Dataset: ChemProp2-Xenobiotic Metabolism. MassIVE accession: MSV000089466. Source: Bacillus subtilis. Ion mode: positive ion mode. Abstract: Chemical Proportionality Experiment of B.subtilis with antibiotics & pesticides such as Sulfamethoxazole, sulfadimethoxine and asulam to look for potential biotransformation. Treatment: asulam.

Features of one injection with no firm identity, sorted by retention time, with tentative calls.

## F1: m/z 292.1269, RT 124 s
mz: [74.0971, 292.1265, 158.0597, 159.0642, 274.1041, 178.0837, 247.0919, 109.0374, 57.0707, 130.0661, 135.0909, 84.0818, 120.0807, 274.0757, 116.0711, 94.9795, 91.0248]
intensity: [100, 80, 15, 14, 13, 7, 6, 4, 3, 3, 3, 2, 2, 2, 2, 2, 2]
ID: Tentative composition C12H19N3NaO4+.
Peak formulas, by exact mass: 74.0971 = C4H12N+; 158.0597 = C10H8NO+; 178.0837 = C8H13NNaO2+; 292.1265 = precursor
Chance of each structure for C12H19N3O4 [M+Na]+: NC(=O)CC(N)C(=O)N1CC2CCCC2C1C(=O)O 19%; other 81%

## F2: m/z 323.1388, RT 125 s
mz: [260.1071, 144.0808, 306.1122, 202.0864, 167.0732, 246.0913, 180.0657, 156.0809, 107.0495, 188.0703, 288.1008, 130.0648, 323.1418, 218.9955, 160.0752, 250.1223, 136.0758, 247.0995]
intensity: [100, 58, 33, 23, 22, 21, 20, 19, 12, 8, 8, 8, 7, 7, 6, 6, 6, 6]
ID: Ion C19H19N2O3+, likely [M+H]+ of C19H18N2O3; structure open.
Peak formulas, by exact mass: 107.0495 = C7H7O+; 130.0648 = C9H8N+; 136.0758 = C8H10NO+; 144.0808 = C10H10N+; 156.0809 = C11H10N+; 160.0752 = C10H10NO+; 167.0732 = C12H9N+•; 180.0657 = C9H10NO3+; 188.0703 = C11H10NO2+; 202.0864 = C12H12NO2+; 246.0913 = C17H12NO+; 250.1223 = C17H16NO+; 260.1071 = C18H14NO+; 306.1122 = C19H16NO3+; 323.1418 = precursor

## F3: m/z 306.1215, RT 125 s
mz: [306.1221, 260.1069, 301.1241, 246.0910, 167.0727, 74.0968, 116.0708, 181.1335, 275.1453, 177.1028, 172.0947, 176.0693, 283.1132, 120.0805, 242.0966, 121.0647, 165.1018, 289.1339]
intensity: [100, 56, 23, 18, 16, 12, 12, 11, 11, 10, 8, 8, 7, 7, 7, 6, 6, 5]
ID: Ion formula C16H17N3NaO2+; adduct and structure open. Another ion of the same compound would help confirm this.

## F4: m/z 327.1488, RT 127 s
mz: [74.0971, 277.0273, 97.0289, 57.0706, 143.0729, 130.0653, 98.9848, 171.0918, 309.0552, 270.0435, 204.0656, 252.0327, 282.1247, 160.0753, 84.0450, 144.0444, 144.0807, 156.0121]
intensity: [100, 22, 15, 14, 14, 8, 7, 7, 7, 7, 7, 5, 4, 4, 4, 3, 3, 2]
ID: By mass alone: 171.0918 C11H11N2+, 130.0653 C9H8N+, 97.0289 C5H5O2+.

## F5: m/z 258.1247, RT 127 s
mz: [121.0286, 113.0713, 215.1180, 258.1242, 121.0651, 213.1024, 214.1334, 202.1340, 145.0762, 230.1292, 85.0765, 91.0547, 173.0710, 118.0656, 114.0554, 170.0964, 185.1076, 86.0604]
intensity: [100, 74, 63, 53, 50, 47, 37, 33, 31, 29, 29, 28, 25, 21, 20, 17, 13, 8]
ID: Neutral losses: CO to 230.1292, HNCO to 215.1180, CH3NO to 213.1024. Tentative formulas, best first: C14H16N3O2+, score 0.60. If right, neutral C14H15N3O2, [M+H]+. Assuming C14H16N3O2+: fragment formulas: 230.1292 C13H16N3O+, 215.1180 C13H15N2O+, 214.1334 C13H16N3+, 213.1024 C13H13N2O+, 202.1340 C12H16N3+, 185.1076 C12H13N2+, 173.0710 C10H9N2O+, 170.0964 C12H12N+, 145.0762 C9H9N2+, 121.0651 C8H9O+, 121.0286 C7H5O2+, 118.0656 C8H8N+, 114.0554 C5H8NO2+, 113.0713 C5H9N2O+, 91.0547 C7H7+, 86.0604 C4H8NO+, 85.0765 C4H9N2+.

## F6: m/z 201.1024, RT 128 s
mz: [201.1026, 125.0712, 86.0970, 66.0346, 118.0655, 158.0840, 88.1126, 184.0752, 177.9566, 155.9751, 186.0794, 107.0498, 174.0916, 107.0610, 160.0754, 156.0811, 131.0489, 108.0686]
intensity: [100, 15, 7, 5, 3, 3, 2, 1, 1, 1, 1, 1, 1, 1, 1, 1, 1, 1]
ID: Ion C12H13N2O+, likely [M+H]+ of C12H12N2O; structure open.
Peak formulas, by exact mass: 66.0346 = C4H4N+; 107.0498 = C7H7O+; 107.0610 = C6H7N2+; 118.0655 = C8H8N+; 125.0712 = C6H9N2O+; 131.0489 = C9H7O+; 156.0811 = C11H10N+; 158.0840 = C10H10N2+•; 160.0754 = C10H10NO+; 174.0916 = C11H12NO+; 184.0752 = C12H10NO+; 201.1026 = precursor

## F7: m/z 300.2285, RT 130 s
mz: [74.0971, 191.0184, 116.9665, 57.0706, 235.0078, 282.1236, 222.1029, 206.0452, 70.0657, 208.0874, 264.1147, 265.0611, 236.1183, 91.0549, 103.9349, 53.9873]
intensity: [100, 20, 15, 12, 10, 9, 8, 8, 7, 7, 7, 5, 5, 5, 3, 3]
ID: By mass alone: 74.0971 C4H12N+, 70.0657 C4H8N+. Tentative formulas, best first: C15H30N3O3+, score 0.09.

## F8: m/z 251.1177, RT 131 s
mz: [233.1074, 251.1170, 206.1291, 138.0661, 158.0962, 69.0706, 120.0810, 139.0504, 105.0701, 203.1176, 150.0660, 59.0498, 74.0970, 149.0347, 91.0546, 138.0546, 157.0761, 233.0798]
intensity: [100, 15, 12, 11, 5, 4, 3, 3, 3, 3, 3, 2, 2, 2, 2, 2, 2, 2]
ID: Neutral losses: H2O to 233.1074. Tentative formulas, best first: C16H15N2O+, score 0.82. If right, neutral C16H14N2O, [M+H]+. Assuming C16H15N2O+: main product ions: 233.1074 C16H13N2+, 158.0962 C11H12N+.
